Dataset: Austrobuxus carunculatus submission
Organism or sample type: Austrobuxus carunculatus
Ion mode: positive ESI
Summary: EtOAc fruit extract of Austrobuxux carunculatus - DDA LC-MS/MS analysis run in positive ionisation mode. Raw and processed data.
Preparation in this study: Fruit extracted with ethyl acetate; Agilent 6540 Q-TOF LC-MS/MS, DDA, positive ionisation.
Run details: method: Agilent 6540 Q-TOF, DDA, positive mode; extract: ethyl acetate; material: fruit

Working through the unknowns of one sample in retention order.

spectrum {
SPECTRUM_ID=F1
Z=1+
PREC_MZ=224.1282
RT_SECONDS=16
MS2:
    '51.0222','100' C4H3+ (loss of C8H15NO3)
    '52.9481','65'
    '56.9411','32'
    '58.0658','18' C3H8N+ (loss of C9H10O3)
    '77.0377','51' C6H5+ (loss of C6H13NO3)
    '78.0418','49'
    '79.0544','19' C6H7+ (loss of C6H11NO3)
    '91.0546','49' C7H7+ (loss of C5H11NO3)
    '96.9419','19'
    '103.0549','56' C8H7+ (loss of C4H11NO3)
}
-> Ion formula probably C12H18NO3+. Confidence 0.87.

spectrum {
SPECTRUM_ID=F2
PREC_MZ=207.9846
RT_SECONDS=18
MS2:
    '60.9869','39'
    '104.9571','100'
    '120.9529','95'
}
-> Likely inorganic or metal-containing ion. Confidence 0.80.

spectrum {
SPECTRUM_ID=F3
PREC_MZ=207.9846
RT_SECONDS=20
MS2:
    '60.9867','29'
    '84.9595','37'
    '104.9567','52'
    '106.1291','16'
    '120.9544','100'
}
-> Likely inorganic or metal-containing ion. Confidence 0.80.

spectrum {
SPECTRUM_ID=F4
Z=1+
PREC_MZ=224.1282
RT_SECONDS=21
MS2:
    '51.0228','93' C4H3+ (loss of C8H15NO3)
    '77.0391','80' C6H5+ (loss of C6H13NO3)
    '91.0562','100'
    '92.0617','47'
    '93.0684','80'
    '208.2655','12'
}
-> Ion formula C12H18NO3+; adduct and structure open. Confidence 1.00.

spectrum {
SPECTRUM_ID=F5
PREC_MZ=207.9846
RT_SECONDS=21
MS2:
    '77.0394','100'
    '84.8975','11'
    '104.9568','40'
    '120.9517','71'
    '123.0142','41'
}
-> Likely inorganic or metal-containing ion. A better scan would help confirm this. Confidence 0.78.

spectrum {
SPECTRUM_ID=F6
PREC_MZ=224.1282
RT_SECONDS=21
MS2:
    '52.9482','48'
    '56.9421','55'
    '64.9707','21'
    '77.0391','89' C6H5+ (loss of C6H13NO3)
    '77.9186','18'
    '79.0543','63' C6H7+ (loss of C6H11NO3)
    '86.9710','39'
    '91.0542','100' C7H7+ (loss of C5H11NO3)
    '179.8814','19'
}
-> Ion formula C12H18NO3+; adduct and structure open. A better scan would help confirm this. Confidence 0.98.

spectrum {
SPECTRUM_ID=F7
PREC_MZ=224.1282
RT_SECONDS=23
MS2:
    '77.0394','100' C6H5+ (loss of C6H13NO3)
    '92.9741','9'
    '97.9680','10'
    '100.9341','17'
    '100.9427','8'
    '103.0523','25'
    '121.0174','10'
    '149.1691','11'
}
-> Ion formula probably C12H18NO3+. Confidence 0.51.

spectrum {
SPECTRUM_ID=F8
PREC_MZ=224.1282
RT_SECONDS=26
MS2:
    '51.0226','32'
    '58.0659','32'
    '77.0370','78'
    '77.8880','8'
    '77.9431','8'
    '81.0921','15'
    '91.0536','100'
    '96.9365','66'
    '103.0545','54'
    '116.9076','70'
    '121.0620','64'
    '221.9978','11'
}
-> Ion formula C12H18NO3+; adduct and structure open. Some main peaks are unassigned, so the spectrum may be mixed.

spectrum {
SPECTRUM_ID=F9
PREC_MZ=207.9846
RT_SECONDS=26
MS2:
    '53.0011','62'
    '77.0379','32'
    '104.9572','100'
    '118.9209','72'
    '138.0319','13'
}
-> Likely inorganic or metal-containing ion. A better scan would help confirm this. Confidence 0.78.

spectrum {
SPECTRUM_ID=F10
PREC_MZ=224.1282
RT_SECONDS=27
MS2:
    '66.0190','20'
    '69.9641','7'
    '77.0401','16'
    '91.0548','100' C7H7+ (loss of C5H11NO3)
    '118.9188','16'
    '131.9049','10'
}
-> Ion formula probably C12H18NO3+. Confidence 0.86.

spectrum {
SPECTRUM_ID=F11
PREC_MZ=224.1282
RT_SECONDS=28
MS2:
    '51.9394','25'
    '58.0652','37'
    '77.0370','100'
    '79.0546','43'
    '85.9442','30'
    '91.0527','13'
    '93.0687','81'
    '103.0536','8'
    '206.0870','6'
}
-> Ion formula C12H18NO3+; adduct and structure open. A better scan would help confirm this.

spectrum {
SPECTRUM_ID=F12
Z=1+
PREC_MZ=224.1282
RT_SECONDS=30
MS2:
    '53.0382','28' C4H5+ (loss of C8H13NO3)
    '62.9276','11'
    '65.0378','44' C5H5+ (loss of C7H13NO3)
    '76.8819','14'
    '77.0381','82' C6H5+ (loss of C6H13NO3)
    '91.0563','100'
    '97.9439','22'
    '113.0239','20' C5H5O3+ (loss of C7H13N)
}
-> Ion formula C12H18NO3+; adduct and structure open. Confidence 1.00.

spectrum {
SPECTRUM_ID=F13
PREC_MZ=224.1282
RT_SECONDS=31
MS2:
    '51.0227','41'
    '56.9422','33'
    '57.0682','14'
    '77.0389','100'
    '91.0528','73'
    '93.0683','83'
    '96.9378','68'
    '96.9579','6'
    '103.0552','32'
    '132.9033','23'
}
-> Ion formula C12H18NO3+; adduct and structure open. A better scan would help confirm this.

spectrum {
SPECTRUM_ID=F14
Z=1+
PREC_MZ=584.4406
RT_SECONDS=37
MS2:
    '114.0912','18' C6H12NO+ from *C(=O)CCCCCN
    '209.1650','8' C12H21N2O+
    '227.1757','12' C12H23N2O2+ from *C(=O)CCCCCNC(=O)CCCCCN
    '228.1611','11' C15H20N2+•
    '245.1866','6' C12H25N2O3+ from *NCCCCCC(=O)NCCCCCC(=O)O
    '322.2495','12' C18H32N3O2+
    '340.2599','8' C18H34N3O3+ from *C(=O)CCCCCNC(=O)CCCCCNC(=O)CCCCCN
    '358.2696','11' C18H36N3O4+ from *NCCCCCC(=O)NCCCCCC(=O)NCCCCCC(=O)O
    '435.3317','6' C24H43N4O3+ (loss of C6H15NO3)
    '453.3418','10' C24H45N4O4+ from *C(=O)CCCCCNC(=O)CCCCCNC(=O)CCCCCNC(=O)CCCCCN
    '471.3555','23'
    '566.4301','18'
    '567.4237','7'
    '584.4395','100' precursor
}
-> [M+H]+ of C30H57N5O6, probably NCCCCCC(=O)NCCCCCC(=O)NCCCCCC(=O)NCCCCCC(=O)NCCCCCC(=O)O. Confidence 0.78.
Candidates for C30H57N5O6 [M+H]+, with the chance of each: 78% NCCCCCC(=O)NCCCCCC(=O)NCCCCCC(=O)NCCCCCC(=O)NCCCCCC(=O)O; 22% none of these

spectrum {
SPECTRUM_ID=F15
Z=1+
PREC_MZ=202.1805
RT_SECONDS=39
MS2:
    '56.0500','8' C3H6N+ (loss of C8H18O2)
    '57.0707','41' C4H9+ (loss of C7H15NO2)
    '58.0647','56' C3H8N+ (loss of C8H16O2)
    '59.0492','9' C3H7O+ (loss of C8H17NO)
    '62.0579','12'
    '65.0381','20' C5H5+ (loss of C6H19NO2)
    '67.0529','11'
    '81.0710','9'
    '84.0809','100' C5H10N+ (loss of C6H14O2)
    '85.0640','19' C5H9O+ (loss of C6H15NO)
    '102.0904','29' C5H12NO+ (loss of C6H12O)
}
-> Ion C11H24NO2+, likely [M+H]+ of C11H23NO2; structure open. Confidence 0.71.
Candidates for C11H23NO2 [M+H]+, with the chance of each: 21% 4-Hydroxy-1-(2-hydroxyethyl)-2,2,6,6-tetramethylpiperidine, CC1(C)CC(O)CC(C)(C)N1CCO; 79% none of these

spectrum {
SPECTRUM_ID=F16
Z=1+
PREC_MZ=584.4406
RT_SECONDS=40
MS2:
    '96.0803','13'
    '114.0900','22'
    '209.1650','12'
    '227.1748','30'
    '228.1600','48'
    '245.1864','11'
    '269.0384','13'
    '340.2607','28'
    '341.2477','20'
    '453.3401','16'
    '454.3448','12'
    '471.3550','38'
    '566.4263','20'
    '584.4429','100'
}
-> Small ions: 96.0803 C6H10N+.

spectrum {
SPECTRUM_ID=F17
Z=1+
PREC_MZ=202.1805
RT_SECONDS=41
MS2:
    '58.0641','66' C3H8N+ (loss of C8H16O2)
    '62.0601','87' C2H8NO+ (loss of C9H16O)
    '62.8994','9'
    '65.0393','41' C5H5+ (loss of C6H19NO2)
    '67.0581','24'
    '68.9915','31'
    '81.0704','63' C6H9+ (loss of C5H15NO2)
    '84.0807','83' C5H10N+ tetrahydropyridinium (piperidine type)
    '85.0651','100' C5H9O+ (loss of C6H15NO)
    '102.0915','91' C5H12NO+ (loss of C6H12O)
    '102.1358','5'
    '103.8661','7'
    '124.0566','35'
}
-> [M+H]+ of C11H23NO2, probably 4-Hydroxy-1-(2-hydroxyethyl)-2,2,6,6-tetramethylpiperidine, CC1(C)CC(O)CC(C)(C)N1CCO. Confidence 0.77.
Candidates for C11H23NO2 [M+H]+, with the chance of each: 77% 4-Hydroxy-1-(2-hydroxyethyl)-2,2,6,6-tetramethylpiperidine, CC1(C)CC(O)CC(C)(C)N1CCO; 23% none of these

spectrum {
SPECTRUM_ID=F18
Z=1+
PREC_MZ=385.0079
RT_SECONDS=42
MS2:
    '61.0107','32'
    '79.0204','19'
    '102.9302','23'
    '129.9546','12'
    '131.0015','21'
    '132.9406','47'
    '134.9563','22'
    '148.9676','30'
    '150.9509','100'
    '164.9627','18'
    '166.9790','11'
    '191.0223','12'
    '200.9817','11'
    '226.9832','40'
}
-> Likely inorganic or metal-containing ion. Confidence 0.80.

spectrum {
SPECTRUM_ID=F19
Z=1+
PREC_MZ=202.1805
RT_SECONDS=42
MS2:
    '57.0339','23' C3H5O+ (loss of C8H19NO)
    '57.0703','100' C4H9+ (loss of C7H15NO2)
    '58.0639','12'
    '67.0556','32'
    '81.1069','5'
    '84.0803','48' C5H10N+ (loss of C6H14O2)
    '85.0642','47' C5H9O+ (loss of C6H15NO)
    '102.0906','39' C5H12NO+ (loss of C6H12O)
}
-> Ion C11H24NO2+, likely [M+H]+ of C11H23NO2; structure open. Confidence 0.72.
Candidates for C11H23NO2 [M+H]+, with the chance of each: 21% 4-Hydroxy-1-(2-hydroxyethyl)-2,2,6,6-tetramethylpiperidine, CC1(C)CC(O)CC(C)(C)N1CCO; 79% none of these

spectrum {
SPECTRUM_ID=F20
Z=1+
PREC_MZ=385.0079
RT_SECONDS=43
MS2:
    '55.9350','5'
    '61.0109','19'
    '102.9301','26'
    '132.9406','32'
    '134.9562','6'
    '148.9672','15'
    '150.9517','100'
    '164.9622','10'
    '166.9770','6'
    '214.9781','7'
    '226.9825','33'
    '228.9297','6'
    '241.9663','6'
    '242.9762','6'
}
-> Likely inorganic or metal-containing ion. Confidence 0.80.

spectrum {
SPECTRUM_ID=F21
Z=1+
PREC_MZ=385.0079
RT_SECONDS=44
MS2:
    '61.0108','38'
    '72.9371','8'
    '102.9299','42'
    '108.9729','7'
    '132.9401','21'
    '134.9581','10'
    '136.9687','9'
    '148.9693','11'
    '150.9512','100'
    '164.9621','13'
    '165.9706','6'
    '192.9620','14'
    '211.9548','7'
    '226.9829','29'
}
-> Likely inorganic or metal-containing ion. Confidence 0.80.

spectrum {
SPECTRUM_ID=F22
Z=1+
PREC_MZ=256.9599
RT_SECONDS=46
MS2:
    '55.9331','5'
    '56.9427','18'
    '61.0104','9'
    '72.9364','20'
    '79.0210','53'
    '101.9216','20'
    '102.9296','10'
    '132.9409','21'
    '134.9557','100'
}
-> Likely inorganic or metal-containing ion. Confidence 0.80.

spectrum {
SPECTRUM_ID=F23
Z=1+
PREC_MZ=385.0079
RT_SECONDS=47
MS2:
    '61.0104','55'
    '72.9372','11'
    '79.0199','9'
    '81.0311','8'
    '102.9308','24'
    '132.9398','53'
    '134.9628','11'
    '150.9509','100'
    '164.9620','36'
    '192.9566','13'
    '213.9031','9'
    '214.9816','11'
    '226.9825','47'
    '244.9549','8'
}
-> Likely inorganic or metal-containing ion. Confidence 0.80.

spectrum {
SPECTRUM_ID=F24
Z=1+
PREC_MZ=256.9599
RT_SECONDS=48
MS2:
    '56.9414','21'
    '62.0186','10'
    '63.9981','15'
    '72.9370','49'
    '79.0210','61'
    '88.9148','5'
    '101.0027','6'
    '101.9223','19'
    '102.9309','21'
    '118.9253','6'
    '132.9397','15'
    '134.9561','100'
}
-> Likely inorganic or metal-containing ion. Confidence 0.80.

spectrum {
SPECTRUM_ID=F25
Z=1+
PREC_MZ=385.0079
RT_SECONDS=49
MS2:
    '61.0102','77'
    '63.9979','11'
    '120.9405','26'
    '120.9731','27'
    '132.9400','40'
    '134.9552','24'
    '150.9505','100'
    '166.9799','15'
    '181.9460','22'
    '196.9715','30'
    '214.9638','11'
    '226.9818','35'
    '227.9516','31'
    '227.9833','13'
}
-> Likely inorganic or metal-containing ion. Confidence 0.65.

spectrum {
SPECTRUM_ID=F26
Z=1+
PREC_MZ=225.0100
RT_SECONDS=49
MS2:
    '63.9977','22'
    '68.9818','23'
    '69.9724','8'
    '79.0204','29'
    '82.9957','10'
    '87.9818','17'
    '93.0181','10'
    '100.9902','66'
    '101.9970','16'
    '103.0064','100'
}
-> Likely inorganic or metal-containing ion. A better scan would help confirm this. Confidence 0.78.

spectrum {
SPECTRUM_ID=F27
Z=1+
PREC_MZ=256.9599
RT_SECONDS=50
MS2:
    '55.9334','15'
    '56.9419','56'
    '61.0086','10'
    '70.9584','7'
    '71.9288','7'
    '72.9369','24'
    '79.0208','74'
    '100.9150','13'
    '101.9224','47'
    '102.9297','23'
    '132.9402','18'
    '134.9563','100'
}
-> Likely inorganic or metal-containing ion. Confidence 0.80.

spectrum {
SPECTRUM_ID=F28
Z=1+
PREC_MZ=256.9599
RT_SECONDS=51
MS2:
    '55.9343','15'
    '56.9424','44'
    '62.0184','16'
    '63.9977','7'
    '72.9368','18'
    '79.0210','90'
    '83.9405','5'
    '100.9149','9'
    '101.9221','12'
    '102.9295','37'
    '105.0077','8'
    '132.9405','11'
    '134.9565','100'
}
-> Likely inorganic or metal-containing ion. Confidence 0.80.

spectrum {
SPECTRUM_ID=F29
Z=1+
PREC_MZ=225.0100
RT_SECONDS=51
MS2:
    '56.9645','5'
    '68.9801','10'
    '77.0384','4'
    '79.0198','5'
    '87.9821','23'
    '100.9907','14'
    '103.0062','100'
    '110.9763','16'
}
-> Likely inorganic or metal-containing ion. A better scan would help confirm this. Confidence 0.78.
